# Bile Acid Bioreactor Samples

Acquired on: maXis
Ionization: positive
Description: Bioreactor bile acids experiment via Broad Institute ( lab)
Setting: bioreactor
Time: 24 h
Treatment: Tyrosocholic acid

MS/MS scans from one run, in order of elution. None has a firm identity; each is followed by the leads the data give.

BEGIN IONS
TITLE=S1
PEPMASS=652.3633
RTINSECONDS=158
314.172 100
217.121 39
322.174 17
208.106 14
315.168 14
339.202 12
634.356 10 C30H48N7O8+ loss of H2O
321.198 10 C21H25N2O+
245.115 10
635.360 8
110.069 7
294.182 7
296.156 7 C9H22N5O6+
129.106 7
195.107 7
652.365 7 C30H50N7O9+ precursor
226.123 7
209.095 6 C15H13O+
END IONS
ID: Ion C30H50N7O9+, likely [M+H]+ of C30H49N7O9; structure open. Likely class: Polypeptides. (p = 0.77).
Ranked candidates for C30H49N7O9 [M+H]+: CC(C)CC(NC(=O)C1CCCN1C(=O)C(N)CCC(N)=O)C(=O)N1CCCC1C(=O)N1CCCC1C(=O)NC(C(=O)O)C(C)O (in silico): 0.08 | CCC(C)C(NC(=O)C1CCCN1C(=O)C(N)CCC(N)=O)C(=O)N1CCCC1C(=O)N1CCCC1C(=O)NC(C(=O)O)C(C)O (in silico): 0.03 | something else: 0.89

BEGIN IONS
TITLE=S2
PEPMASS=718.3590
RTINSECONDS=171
530.280 100
181.097 82 C9H13N2O2+
244.128 77
199.105 67
314.175 60
294.181 46 C15H24N3O3+
387.189 45
482.263 40
441.234 39
531.282 36
215.141 34
718.357 34 C30H52N7O13+ precursor
171.112 31 C8H15N2O2+
189.087 29
500.267 29
369.166 29
312.195 27
245.141 26
END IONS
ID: Ion C30H52N7O13+, likely [M+H]+ of C30H51N7O13; structure open. Likely class: Polypeptides. A better scan would help confirm this. (p = 0.89)

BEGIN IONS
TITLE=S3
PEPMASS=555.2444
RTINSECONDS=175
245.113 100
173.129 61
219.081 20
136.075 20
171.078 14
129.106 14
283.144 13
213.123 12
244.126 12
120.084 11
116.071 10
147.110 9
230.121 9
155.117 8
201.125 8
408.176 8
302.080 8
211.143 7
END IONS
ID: Small ions: 116.071 C5H10NO2+.

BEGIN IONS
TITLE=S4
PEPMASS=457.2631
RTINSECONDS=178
181.098 100 C9H13N2O2+
209.093 48
169.136 41
199.109 33
110.071 20 C5H8N3+
102.057 18
231.168 16 C11H23N2O3+
227.103 14 C10H15N2O4+
182.097 12 C13H12N+
157.135 12 C8H17N2O+
217.120 10
229.153 10 C11H21N2O3+
228.132 9 C10H18N3O3+
182.065 9 C5H12NO6+
195.111 9 C10H15N2O2+
132.102 9 C6H14NO2+
116.069 9
215.137 9 C10H19N2O3+
END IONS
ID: Ion C21H37N4O7+, likely [M+H]+ of C21H36N4O7; structure open. A better scan would help confirm this. (p = 0.85)

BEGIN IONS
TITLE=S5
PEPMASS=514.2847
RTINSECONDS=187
229.155 100 C11H21N2O3+
187.070 19
159.077 15 C6H11N2O3+
230.158 15
183.151 13
110.073 8
173.092 7 C7H13N2O3+
129.103 7 C6H13N2O+
155.078 7
244.128 5 C10H18N3O4+
213.126 5 C15H17O+
128.069 4
END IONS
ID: Tentative composition C23H40N5O8+. (p = 0.67)

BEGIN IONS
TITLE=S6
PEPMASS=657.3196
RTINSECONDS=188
657.320 100 C30H46N6NaO9+ precursor
427.259 47
229.154 39
244.129 27
308.196 21
556.264 20
211.145 17
428.258 17
228.134 16
217.115 14
200.138 12
595.314 12
116.072 12 C5H10NO2+
363.176 11
330.202 11
218.119 11 C13H16NO2+
126.060 10
315.138 10
END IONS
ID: Tentative composition C30H46N6NaO9+. Another ion of the same compound would help confirm this. (p = 0.51)

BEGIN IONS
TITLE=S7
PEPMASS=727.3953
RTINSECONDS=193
514.287 100
284.124 54
397.208 31
515.289 28
369.215 17
244.127 17
230.113 15
186.121 11
214.120 11
315.166 10
229.155 9 C11H21N2O3+
398.216 9
314.171 9
285.131 8
155.082 8 C7H11N2O2+
243.138 8
516.288 7
610.322 7
END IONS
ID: Tentative composition C32H55N8O11+. (p = 0.88)

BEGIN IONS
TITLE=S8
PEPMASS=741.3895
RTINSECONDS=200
741.394 100 C36H53N8O9+ precursor
230.114 92
512.286 64
337.224 46
484.295 45
244.130 30
365.219 28
440.249 25
231.115 22
229.157 20
212.102 19 C9H14N3O3+
513.291 18
245.129 16
497.269 13
155.080 13
243.140 11
211.148 11 C16H19+
183.150 11 C10H19N2O+
END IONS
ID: [M+H]+ of C36H52N8O9; a weak lead is CCC(C)C(NC(=O)C1CCCN1C(=O)CNC(=O)C1CCCN1C(=O)C(N)Cc1ccccc1)C(=O)N1CCCC1C(=O)NC(CC(N)=O)C(=O)O or something close to it. (p = 0.51).
Ranked candidates for C36H52N8O9 [M+H]+: CCC(C)C(NC(=O)C1CCCN1C(=O)CNC(=O)C1CCCN1C(=O)C(N)Cc1ccccc1)C(=O)N1CCCC1C(=O)NC(CC(N)=O)C(=O)O: 0.51 | CC(C)CC(NC(=O)C1CCCN1C(=O)CNC(=O)C1CCCN1C(=O)C(N)Cc1ccccc1)C(=O)N1CCCC1C(=O)NC(CC(N)=O)C(=O)O (in silico): 0.03 | something else: 0.46

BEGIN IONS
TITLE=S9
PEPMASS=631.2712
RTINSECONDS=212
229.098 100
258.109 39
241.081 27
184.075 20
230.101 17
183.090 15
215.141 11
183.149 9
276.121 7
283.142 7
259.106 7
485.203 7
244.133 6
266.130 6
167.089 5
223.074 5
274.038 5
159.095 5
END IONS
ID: Formula candidates: C28H43N2O14+, score 0.11.

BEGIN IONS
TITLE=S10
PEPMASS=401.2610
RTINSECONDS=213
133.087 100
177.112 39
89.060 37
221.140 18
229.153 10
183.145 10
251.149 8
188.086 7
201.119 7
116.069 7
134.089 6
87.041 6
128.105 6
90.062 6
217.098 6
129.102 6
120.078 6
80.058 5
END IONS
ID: Small ions: 116.069 C5H10NO2+, 89.060 C4H9O2+. Commonly read as 89.060 (polyethylene glycol unit), though other structures fit.

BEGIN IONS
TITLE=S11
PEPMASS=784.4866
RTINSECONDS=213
133.086 100 C6H13O3+ (*CCOCCOCCO)
177.111 52 C8H17O4+ (*CCOCCOCCOCCO)
221.141 17
244.128 16
230.112 13
357.211 10 C15H33O9+
265.162 10 C12H25O6+ (*CCOCCOCCOCCOCCOCCO)
226.121 9 C15H16NO+
131.068 9
767.458 9 C34H71O18+ loss of NH3
175.094 8
309.191 8 C14H29O7+ (*CCOCCOCCOCCOCCOCCOCCO)
784.481 7 C34H74NO18+ precursor
326.208 7
89.058 7 C4H9O2+ (*CCOCCO)
113.059 6 C6H9O2+
178.118 6
186.126 6 C13H16N+
END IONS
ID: Likely HO-PEG17-OH, OCCOCCOCCOCCOCCOCCOCCOCCOCCOCCOCCOCCOCCOCCOCCOCCOCCO (C34H70O18, [M+NH4]+). (p = 0.79).
Ranked candidates for C34H70O18 [M+NH4]+: HO-PEG17-OH, OCCOCCOCCOCCOCCOCCOCCOCCOCCOCCOCCOCCOCCOCCOCCOCCOCCO: 0.79 | something else: 0.21

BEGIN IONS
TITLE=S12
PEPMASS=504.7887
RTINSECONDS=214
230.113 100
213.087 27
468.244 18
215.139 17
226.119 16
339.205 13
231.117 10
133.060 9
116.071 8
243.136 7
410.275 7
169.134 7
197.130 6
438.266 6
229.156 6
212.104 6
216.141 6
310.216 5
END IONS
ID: Small ions: 116.071 C5H10NO2+.

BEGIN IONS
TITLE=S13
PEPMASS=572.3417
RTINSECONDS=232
473.276 100 C25H37N4O5+ loss of C5H9NO
197.130 50 C10H17N2O2+
245.129 38 C14H17N2O2+
279.172 36
376.229 31 C25H30NO2+
474.277 28
169.132 28 C9H17N2O+
217.133 28 C13H17N2O+
229.157 22
126.056 17 C6H8NO2+
136.075 16 C8H10NO+
342.187 14 C17H28NO6+
170.140 14 C7H16N5+
227.101 13 C10H15N2O4+
360.193 13 C19H26N3O4+
475.277 12
183.153 9
130.053 8
END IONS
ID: Ion C30H46N5O6+, likely [M+H]+ of C30H45N5O6; structure open. A better scan would help confirm this. (p = 0.83).
Ranked candidates for C30H45N5O6 [M+H]+: CC(C)CC(NC(=O)C(Cc1ccccc1)NC(=O)C1CCCN1C(=O)C1CCCN1C(=O)C(N)C(C)C)C(=O)O: 0.24 | something else: 0.76

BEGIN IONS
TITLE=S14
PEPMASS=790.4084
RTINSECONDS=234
383.228 100
229.153 55 C11H21N2O3+
790.415 37 C41H56N7O9+ precursor
233.131 20
286.175 19
120.084 17
230.113 16
244.129 16
215.138 15 C10H19N2O3+
213.123 14 C10H17N2O3+
341.183 13
230.162 12
384.236 12
302.156 11
331.159 10
245.136 10
530.303 10
155.082 9 C7H11N2O2+
END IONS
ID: Likely CCC(C)C(NC(=O)C1CCCN1C(=O)CNC(=O)C1CCCN1C(=O)C(Cc1ccccc1)NC(=O)C1CCCN1C(=O)C(N)Cc1ccc(O)cc1)C(=O)O or a close isomer (C41H55N7O9, [M+H]+). (p = 0.70).
Ranked candidates for C41H55N7O9 [M+H]+: CCC(C)C(NC(=O)C1CCCN1C(=O)CNC(=O)C1CCCN1C(=O)C(Cc1ccccc1)NC(=O)C1CCCN1C(=O)C(N)Cc1ccc(O)cc1)C(=O)O: 0.70 | something else: 0.30

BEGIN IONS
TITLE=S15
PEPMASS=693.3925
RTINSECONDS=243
693.393 100 C35H54N6NaO7+ precursor
580.309 38
229.152 17
215.140 15
230.108 13
326.208 10
272.160 8
582.304 8
146.069 7
136.076 7 C8H10NO+
421.243 7
217.118 6
621.327 6 C32H46N4NaO7+ loss of C3H8N2
524.260 6
229.115 6
433.240 6
270.144 6
435.243 6
END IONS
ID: [M+Na]+ of C35H54N6O7; a weak lead is CC(C)CC(NC(=O)C(Cc1ccccc1)NC(=O)C1CCCN1C(=O)C1CCCN1C(=O)C(NC(=O)C(N)C(C)C)C(C)C)C(=O)O or something close to it. Likely class: Polypeptides. Another ion of the same compound would help confirm this. (p = 0.52)

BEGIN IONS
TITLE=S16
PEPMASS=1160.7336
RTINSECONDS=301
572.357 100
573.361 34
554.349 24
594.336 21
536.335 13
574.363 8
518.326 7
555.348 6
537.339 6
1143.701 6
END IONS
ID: Ion formula C66H102N3O14+; adduct and structure open. Another ion of the same compound would help confirm this. Much of the strong signal is not assigned to this ion.

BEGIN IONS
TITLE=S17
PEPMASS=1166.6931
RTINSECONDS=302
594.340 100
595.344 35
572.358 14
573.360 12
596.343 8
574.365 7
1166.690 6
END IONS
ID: Tentative composition C66H98N2NaO14+. What was isolated is the M+1 isotope of that ion.

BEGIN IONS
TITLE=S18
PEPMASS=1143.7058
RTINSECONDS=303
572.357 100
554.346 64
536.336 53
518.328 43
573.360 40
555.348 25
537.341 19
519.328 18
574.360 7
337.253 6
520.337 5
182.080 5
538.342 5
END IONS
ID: Ion formula C66H99N2O14+; adduct and structure open. Much of the strong signal is not assigned to this ion.

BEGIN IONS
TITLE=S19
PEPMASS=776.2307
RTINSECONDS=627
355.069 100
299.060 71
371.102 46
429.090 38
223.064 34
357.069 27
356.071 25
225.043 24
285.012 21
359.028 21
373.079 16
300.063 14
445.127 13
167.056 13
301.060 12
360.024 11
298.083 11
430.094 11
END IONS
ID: Likely siloxane background ion. (p = 0.95)

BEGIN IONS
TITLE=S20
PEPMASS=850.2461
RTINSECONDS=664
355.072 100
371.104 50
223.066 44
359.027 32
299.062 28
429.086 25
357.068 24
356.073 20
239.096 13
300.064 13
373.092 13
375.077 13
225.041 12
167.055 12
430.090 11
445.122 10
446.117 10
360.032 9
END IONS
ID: Likely siloxane background ion. (p = 0.95)

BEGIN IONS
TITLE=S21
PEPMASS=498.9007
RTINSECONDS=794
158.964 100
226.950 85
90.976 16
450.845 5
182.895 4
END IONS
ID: Likely inorganic or metal-containing ion. (p = 0.80)

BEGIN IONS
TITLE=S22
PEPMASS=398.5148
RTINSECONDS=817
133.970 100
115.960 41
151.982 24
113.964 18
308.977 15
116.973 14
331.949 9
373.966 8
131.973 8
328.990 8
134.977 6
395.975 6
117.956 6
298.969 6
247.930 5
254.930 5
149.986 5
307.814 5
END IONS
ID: Likely inorganic or metal-containing ion. (p = 0.80)
